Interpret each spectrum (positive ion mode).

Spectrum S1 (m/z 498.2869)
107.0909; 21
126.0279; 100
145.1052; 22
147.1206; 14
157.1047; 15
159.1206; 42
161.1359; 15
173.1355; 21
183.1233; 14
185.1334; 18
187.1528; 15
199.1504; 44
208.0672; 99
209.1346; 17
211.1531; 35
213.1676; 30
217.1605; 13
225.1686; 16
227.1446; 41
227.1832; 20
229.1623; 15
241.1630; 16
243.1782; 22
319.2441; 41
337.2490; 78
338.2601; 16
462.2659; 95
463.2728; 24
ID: Composition C26H44NO6S+; not identified further. (p = 1.00). Retention time: 3.8 min.
Peak formulas, by exact mass: 145.1052 C8H17S+; 147.1206 C8H19S+; 157.1047 C9H17S+; 159.1206 C9H19S+; 161.1359 C9H21S+; 173.1355 C10H21S+; 185.1334 C14H17+; 187.1528 C11H23S+; 199.1504 C12H23S+; 209.1346 C13H21S+; 211.1531 C13H23S+; 213.1676 C13H25S+; 225.1686 C14H25S+; 227.1832 C14H27S+; 229.1623 C13H25OS+; 241.1630 C14H25OS+; 243.1782 C14H27OS+; 337.2490 C24H33O+; 462.2659 C26H40NO4S+ (2 H2O lost)

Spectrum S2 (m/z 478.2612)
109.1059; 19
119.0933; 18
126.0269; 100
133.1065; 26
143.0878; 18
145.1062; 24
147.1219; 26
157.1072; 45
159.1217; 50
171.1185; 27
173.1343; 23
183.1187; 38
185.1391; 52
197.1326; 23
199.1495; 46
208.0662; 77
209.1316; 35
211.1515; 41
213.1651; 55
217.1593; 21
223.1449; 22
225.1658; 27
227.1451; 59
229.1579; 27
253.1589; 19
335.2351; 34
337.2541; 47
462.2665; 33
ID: Tentative composition C26H40NO5S+. (p = 0.58). Retention time: 3.8 min.
Peak formulas, by exact mass: 143.0878 C8H15S+; 171.1185 C10H19S+; 173.1343 C10H21S+; 183.1187 C11H19S+; 197.1326 C15H17+; 209.1316 C16H17+; 211.1515 C13H23S+; 217.1593 C15H21O+; 225.1658 C14H25S+; 227.1451 C13H23OS+; 229.1579 C16H21O+; 253.1589 C18H21O+; 335.2351 C24H31O+

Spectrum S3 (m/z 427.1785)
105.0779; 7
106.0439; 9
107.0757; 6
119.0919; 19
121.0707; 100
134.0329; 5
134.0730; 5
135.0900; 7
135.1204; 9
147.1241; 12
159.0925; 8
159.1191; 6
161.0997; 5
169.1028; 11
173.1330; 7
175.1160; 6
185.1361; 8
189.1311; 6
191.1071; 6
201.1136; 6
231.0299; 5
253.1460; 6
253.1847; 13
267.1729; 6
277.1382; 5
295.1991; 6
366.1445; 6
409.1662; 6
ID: By mass alone: 173.1330 C13H17+, 147.1241 C5H15N4O+. No formula scored well. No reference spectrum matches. Retention time: 3.7 min.

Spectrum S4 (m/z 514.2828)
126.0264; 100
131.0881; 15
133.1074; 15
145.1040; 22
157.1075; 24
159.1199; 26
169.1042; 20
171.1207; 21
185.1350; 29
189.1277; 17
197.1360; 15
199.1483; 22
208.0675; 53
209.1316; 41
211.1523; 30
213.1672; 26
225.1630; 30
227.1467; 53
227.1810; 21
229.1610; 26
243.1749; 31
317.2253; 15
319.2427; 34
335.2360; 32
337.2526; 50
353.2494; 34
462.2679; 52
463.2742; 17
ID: Composition C26H44NO7S+; not identified further. (p = 0.97). Retention time: 3.6 min.
Peak formulas, by exact mass: 131.0881 C7H15S+; 145.1040 C8H17S+; 159.1199 C9H19S+; 169.1042 C10H17S+; 171.1207 C10H19S+; 185.1350 C11H21S+; 189.1277 C13H17O+; 197.1360 C12H21S+; 199.1483 C15H19+; 209.1316 C16H17+; 211.1523 C13H23S+; 213.1672 C13H25S+; 225.1630 C17H21+; 227.1467 C13H23OS+; 229.1610 C13H25OS+; 317.2253 C24H29+; 335.2360 C24H31O+

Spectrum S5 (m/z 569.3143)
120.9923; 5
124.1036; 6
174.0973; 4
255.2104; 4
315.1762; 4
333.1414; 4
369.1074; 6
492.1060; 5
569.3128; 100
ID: Tentative composition C24H50NaO13+. This ion alone may not settle the call. Retention time: 3.2 min.

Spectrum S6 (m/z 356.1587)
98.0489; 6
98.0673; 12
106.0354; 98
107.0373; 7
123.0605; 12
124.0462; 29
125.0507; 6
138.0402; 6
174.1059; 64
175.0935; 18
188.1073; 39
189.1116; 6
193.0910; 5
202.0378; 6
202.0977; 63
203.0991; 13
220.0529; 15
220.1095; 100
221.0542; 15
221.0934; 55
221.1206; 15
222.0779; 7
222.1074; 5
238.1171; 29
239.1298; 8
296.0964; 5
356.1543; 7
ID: Likely formula C19H21N3O4 ([M+H]+, ion C19H22N3O4+). This scan alone may not settle the call. (p = 0.87). Retention time: 3.0 min.
Peak formulas, by exact mass: 188.1073 C12H14NO+; 202.0977 C11H12N3O+; 221.0542 C10H9N2O4+; 221.0934 C11H13N2O3+; 238.1171 C11H16N3O3+

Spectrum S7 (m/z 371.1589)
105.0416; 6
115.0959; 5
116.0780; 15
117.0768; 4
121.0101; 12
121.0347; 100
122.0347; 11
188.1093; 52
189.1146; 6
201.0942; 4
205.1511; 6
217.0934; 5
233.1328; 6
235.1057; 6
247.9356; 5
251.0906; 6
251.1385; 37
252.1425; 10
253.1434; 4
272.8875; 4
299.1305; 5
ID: Tentative composition C20H23N2O5+. This scan alone may not settle the call. Much of the strong signal is not assigned to this ion. Retention time: 3.5 min.

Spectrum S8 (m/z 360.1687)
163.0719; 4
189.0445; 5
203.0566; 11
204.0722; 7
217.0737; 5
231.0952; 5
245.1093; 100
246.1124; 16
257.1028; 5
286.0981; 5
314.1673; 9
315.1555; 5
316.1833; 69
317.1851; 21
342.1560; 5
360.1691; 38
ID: Tentatively Enrofloxacin, CCN1CCN(c2cc3c(cc2F)c(=O)c(C(=O)O)cn3C2CC2)CC1 (C19H22FN3O3, [M+H]+). (p = 0.58). Retention time: 3.1 min.
Peak formulas, by exact mass: 286.0981 C15H13FN3O2+ (C4H10O lost); 314.1673 C18H21FN3O+ (CH2O2 lost); 316.1833 C18H23FN3O+ (CO2 lost); 360.1691 C19H23FN3O3+ precursor
Possible structures for C19H22FN3O3 [M+H]+ (probability): Enrofloxacin, CCN1CCN(c2cc3c(cc2F)c(=O)c(C(=O)O)cn3C2CC2)CC1 0.58; Grepafloxacin, Cc1c(F)c(N2CCNC(C)C2)cc2c1c(=O)c(C(=O)O)cn2C1CC1 0.22; CCN1CCN(c2cc3c(c(C(=O)O)c2F)c(=O)ccn3C2CC2)CC1 0.04; something else 0.16

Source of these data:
Source given for the study: animalia
Mass spectrometer: maXis
Preparation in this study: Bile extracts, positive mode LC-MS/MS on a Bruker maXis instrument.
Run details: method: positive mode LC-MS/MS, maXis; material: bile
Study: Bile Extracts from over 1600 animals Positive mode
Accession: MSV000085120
